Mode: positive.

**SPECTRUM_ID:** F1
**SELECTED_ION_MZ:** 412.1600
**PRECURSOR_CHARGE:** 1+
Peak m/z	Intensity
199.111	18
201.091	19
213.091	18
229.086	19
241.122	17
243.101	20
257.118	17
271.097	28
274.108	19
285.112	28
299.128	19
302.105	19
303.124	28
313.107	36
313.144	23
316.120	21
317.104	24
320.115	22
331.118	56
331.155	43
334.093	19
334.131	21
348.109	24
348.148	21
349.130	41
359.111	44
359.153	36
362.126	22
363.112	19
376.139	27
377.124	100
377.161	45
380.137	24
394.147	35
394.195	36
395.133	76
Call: Ion formula C19H26NO9+; adduct and structure open. Retention 233 s.

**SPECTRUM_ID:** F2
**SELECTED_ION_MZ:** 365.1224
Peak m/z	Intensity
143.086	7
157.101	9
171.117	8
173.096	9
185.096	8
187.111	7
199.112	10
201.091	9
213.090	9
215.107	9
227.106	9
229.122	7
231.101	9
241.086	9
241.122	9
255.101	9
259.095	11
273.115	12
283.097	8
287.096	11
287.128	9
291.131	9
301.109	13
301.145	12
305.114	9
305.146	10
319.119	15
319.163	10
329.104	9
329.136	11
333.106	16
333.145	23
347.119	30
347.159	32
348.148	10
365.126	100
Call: Small ions: 171.117 C13H15+, 157.101 C12H13+, 143.086 C11H11+. No formula scored well. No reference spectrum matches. Retention 234 s.

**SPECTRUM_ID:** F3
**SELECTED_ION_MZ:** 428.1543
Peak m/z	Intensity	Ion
201.091	21	C13H13O2+
213.090	25	C14H13O2+
215.107	25	C14H15O2+
217.086	22	C13H13O3+
227.107	22	C15H15O2+
241.087	29
243.102	23	C15H15O3+ (loss of C4H11NO7)
255.102	21	C16H15O3+ (loss of C3H11NO7)
259.097	25	C15H15O4+ (loss of C4H11NO6)
269.119	22
273.112	23	C16H17O4+ (loss of C3H9NO6)
283.102	22	C10H19O9+ (loss of C9H7NO)
283.133	21	C18H19O3+ (loss of CH7NO7)
287.092	29	C16H15O5+ (loss of C3H11NO5)
287.127	23	C17H19O4+ (loss of C2H7NO6)
301.107	38	C17H17O5+ (loss of C2H9NO5)
301.144	25	C18H21O4+ (loss of CH5NO6)
315.086	31	C17H15O6+ (loss of C2H11NO4)
315.123	34	C18H19O5+ (loss of CH7NO5)
319.118	35	C17H19O6+ (loss of C2H7NO4)
329.102	37	C18H17O6+ (loss of CH9NO4)
329.139	44
333.098	35
347.113	58	C18H19O7+ (loss of CH7NO3)
347.149	32
351.109	21
357.134	29
365.124	69	C18H21O8+ (loss of CH5NO2)
375.102	57
375.149	53
378.119	20	C18H20NO8+ (loss of CH6O2)
393.112	100
393.156	62
410.144	44	C19H24NO9+ (loss of H2O)
411.121	64
411.172	26
Call: Ion formula C19H26NO10+; adduct and structure open. Retention 235 s.

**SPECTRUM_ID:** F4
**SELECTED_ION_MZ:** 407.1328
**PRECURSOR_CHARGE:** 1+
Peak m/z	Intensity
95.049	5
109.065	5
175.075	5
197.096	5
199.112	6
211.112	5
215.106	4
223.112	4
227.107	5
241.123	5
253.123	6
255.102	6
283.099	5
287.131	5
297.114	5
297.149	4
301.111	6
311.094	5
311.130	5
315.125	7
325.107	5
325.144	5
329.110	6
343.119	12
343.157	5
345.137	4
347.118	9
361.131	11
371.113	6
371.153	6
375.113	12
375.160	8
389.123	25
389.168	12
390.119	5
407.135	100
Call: Tentative composition C20H23O9+. Another ion of the same compound would help confirm this. Retention 235 s.

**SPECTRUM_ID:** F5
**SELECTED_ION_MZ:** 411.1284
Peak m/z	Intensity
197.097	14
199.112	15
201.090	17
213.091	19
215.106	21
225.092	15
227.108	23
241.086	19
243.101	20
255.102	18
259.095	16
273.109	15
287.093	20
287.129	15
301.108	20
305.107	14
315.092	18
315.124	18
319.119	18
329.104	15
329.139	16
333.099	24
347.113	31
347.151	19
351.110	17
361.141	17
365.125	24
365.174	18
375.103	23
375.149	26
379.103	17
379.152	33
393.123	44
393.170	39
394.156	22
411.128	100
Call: Tentative composition C19H23O10+. A better scan would help confirm this. Retention 236 s.

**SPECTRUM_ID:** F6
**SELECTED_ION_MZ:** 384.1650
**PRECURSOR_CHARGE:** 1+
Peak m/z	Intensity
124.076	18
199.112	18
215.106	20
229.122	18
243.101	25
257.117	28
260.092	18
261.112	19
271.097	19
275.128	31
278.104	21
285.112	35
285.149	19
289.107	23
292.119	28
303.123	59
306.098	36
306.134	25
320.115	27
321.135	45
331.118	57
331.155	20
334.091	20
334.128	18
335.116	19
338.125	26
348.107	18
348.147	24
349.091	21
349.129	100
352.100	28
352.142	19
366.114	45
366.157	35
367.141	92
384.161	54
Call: Losses from the precursor: H2O + NH3 to 349.129. Small ions: 124.076 C7H10NO+. No formula scored well. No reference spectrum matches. Retention 236 s.

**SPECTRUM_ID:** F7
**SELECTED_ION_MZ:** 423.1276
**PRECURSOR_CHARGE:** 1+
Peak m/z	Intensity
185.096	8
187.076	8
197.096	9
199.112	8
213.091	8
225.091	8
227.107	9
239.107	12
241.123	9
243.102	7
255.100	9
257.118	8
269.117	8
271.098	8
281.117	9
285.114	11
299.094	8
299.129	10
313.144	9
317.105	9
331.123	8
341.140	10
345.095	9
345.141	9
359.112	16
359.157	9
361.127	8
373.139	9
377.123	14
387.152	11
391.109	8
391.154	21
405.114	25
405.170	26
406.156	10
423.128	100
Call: Ion formula C20H23O10+; adduct and structure open. A better scan would help confirm this. Retention 237 s.

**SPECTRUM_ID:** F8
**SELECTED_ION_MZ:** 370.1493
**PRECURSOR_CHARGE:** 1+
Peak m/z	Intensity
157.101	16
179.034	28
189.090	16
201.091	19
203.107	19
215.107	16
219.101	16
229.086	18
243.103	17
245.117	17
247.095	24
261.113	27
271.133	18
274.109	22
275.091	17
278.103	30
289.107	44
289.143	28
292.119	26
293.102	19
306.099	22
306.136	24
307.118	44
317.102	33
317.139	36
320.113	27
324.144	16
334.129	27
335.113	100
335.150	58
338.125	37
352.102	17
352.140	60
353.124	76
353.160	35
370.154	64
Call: Losses from the precursor: H2O to 352.140, H2O + NH3 to 335.113, 2 H2O to 334.129, CH2O2 to 324.144. Small ions: 157.101 C12H13+. No formula scored well. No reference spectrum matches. Retention 237 s.

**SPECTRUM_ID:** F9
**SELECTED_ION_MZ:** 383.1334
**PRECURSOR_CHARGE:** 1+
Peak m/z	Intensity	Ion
157.102	19	C12H13+
173.096	20	C12H13O+
175.075	20	C11H11O2+
189.090	24	C12H13O2+ (loss of C6H10O7)
199.111	20	C14H15O+ (loss of C4H8O8)
201.091	21	C13H13O2+ (loss of C5H10O7)
203.107	23	C13H15O2+ (loss of C5H8O7)
213.091	23	C14H13O2+ (loss of C4H10O7)
215.107	27	C14H15O2+ (loss of C4H8O7)
217.085	25	C13H13O3+ (loss of C5H10O6)
227.107	21	C15H15O2+ (loss of C3H8O7)
231.101	27	C14H15O3+ (loss of C4H8O6)
241.086	28	C15H13O3+ (loss of C3H10O6)
245.117	26	C15H17O3+ (loss of C3H6O6)
255.102	20	C16H15O3+ (loss of C2H8O6)
257.117	21	C16H17O3+ (loss of C2H6O6)
259.096	33	C15H15O4+ (loss of C3H8O5)
273.113	36	C16H17O4+ (loss of C2H6O5)
287.092	26	C16H15O5+ (loss of C2H8O4)
291.126	22
301.107	30	C17H17O5+ (loss of CH6O4)
301.144	21
305.106	31
319.119	46
323.119	21
333.104	23
337.131	28
347.114	40
347.151	23
351.117	38
351.156	20
365.123	56	C18H21O8+ (loss of H2O)
365.176	31
366.114	21
366.162	23
383.135	100	C18H23O9+ (precursor)
Call: Ion C18H23O9+, likely [M+H]+ of C18H22O9; structure open. Retention 238 s.

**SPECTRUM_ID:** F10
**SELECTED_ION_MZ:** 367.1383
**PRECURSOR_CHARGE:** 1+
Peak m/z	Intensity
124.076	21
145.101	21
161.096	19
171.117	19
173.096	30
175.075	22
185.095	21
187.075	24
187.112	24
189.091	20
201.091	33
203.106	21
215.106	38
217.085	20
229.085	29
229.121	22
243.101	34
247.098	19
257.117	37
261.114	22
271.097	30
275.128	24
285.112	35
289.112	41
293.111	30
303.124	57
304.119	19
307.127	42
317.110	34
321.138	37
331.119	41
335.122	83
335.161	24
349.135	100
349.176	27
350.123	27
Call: Losses from the precursor: C6H12O6 to 187.075. Small ions: 171.117 C13H15+, 145.101 C11H13+, 124.076 C7H10NO+. No formula scored well. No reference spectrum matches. Retention 238 s.

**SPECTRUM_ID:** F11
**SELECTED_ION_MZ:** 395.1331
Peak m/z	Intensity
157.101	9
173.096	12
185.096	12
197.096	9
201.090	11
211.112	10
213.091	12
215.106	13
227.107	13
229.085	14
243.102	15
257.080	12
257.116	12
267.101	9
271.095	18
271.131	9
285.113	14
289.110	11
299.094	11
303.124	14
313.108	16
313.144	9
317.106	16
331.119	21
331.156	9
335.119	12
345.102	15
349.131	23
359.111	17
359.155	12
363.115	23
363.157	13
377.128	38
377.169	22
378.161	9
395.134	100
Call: Tentative composition C19H23O9+. Retention 239 s.

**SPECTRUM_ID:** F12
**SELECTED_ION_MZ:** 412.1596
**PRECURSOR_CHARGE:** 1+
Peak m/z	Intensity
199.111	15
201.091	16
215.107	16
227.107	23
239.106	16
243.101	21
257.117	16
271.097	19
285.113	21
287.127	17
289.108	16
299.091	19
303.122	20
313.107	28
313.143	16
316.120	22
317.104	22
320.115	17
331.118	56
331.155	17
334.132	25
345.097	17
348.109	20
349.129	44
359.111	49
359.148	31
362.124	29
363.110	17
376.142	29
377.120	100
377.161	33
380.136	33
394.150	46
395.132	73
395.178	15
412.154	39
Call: Ion formula C19H26NO9+; adduct and structure open. Retention 240 s.

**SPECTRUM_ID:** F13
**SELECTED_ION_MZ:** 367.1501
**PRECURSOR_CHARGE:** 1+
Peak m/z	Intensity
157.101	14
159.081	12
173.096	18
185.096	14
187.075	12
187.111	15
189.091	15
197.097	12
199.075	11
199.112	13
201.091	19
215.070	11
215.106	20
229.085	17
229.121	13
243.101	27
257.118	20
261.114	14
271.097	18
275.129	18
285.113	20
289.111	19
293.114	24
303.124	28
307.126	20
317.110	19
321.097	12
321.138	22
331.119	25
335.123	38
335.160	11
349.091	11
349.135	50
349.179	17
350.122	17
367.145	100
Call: Small ions: 157.101 C12H13+. No formula scored well. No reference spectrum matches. Retention 240 s.

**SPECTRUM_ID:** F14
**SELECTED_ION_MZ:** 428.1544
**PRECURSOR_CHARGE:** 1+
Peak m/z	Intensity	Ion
201.091	22	C13H13O2+
215.107	25	C14H15O2+
227.106	27	C15H15O2+
241.086	23
243.101	31	C15H15O3+ (loss of C4H11NO7)
255.103	26
259.097	28	C15H15O4+ (loss of C4H11NO6)
273.112	31	C16H17O4+ (loss of C3H9NO6)
283.096	21	C17H15O4+ (loss of C2H11NO6)
287.092	34	C16H15O5+ (loss of C3H11NO5)
287.128	23	C17H19O4+ (loss of C2H7NO6)
301.108	33	C17H17O5+ (loss of C2H9NO5)
301.144	23	C18H21O4+ (loss of CH5NO6)
305.102	22	C16H17O6+ (loss of C3H9NO4)
315.087	21	C17H15O6+ (loss of C2H11NO4)
315.123	27	C18H19O5+ (loss of CH7NO5)
319.118	36	C17H19O6+ (loss of C2H7NO4)
329.102	29	C18H17O6+ (loss of CH9NO4)
329.139	41
333.097	36	C17H17O7+ (loss of C2H9NO3)
333.134	27	C18H21O6+ (loss of CH5NO4)
347.113	55	C18H19O7+ (loss of CH7NO3)
347.150	34
351.109	30
357.133	25
361.092	22	C18H17O8+ (loss of CH9NO2)
365.122	48	C18H21O8+ (loss of CH5NO2)
365.166	21
375.103	46
375.147	55
379.099	23
393.112	100
393.156	58
410.141	26
411.122	63
428.151	29	C19H26NO10+ (precursor)
Call: Ion C19H26NO10+, likely [M+NH4]+ of C19H22O10; structure open. Retention 241 s.

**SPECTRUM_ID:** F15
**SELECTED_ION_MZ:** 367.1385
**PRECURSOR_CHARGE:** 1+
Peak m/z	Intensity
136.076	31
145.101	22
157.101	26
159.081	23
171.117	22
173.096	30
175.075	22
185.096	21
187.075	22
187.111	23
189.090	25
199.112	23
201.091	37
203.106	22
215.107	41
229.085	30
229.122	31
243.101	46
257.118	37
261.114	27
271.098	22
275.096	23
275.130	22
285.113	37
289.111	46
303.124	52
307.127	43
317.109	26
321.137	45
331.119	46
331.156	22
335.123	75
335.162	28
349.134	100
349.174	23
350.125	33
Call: Losses from the precursor: CH2O2 + H2O to 303.124, C6H12O6 to 187.075. Small ions: 171.117 C13H15+, 157.101 C12H13+, 145.101 C11H13+, 136.076 C8H10NO+. Possible markers: 136.076 (tyrosine immonium). No formula scored well. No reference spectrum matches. Retention 243 s.

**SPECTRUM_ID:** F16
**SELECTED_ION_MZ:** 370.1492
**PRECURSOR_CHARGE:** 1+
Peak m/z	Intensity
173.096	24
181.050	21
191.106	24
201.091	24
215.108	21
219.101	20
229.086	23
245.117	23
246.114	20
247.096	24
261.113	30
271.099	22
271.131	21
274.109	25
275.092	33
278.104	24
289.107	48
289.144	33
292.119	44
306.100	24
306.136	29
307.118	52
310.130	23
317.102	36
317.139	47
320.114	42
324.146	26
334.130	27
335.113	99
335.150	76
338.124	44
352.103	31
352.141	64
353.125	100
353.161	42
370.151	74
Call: Ion formula C17H24NO8+; adduct and structure open. Retention 244 s.

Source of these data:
Source given for the study: environmental samples
Mass spectrometer: Q Exactive
Method: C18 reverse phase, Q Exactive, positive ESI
Extract: solid phase extraction (PPL), methanol
Material: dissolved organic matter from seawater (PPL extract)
Study: Lab ETNP 2017 and 2018
Tags: DOM, marine metabolomes
